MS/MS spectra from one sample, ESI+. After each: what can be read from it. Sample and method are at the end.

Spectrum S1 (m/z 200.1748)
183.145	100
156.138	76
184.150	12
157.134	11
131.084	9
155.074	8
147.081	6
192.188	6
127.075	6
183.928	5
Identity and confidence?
Composition C10H22N3O+; not identified further. Another ion of the same compound would help confirm this. RT = 176 s

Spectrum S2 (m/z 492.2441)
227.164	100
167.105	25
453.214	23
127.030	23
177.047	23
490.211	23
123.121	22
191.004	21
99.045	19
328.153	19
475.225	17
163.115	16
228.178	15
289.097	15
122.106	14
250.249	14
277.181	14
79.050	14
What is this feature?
Ion formula probably C22H38NO11+. Another ion of the same compound would help confirm this. RT = 163 s

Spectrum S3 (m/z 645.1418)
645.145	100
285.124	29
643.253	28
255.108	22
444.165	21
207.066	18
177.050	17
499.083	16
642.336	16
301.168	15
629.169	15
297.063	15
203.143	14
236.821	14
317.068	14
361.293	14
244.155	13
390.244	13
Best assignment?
Ion formula probably C28H30NaO16+. This scan alone may not settle the call. RT = 181 s

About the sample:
Sample origin: Citrus sinensis
Instrument: maXis 4G
Extract: ethanol (100%)
Material: leaf
Project: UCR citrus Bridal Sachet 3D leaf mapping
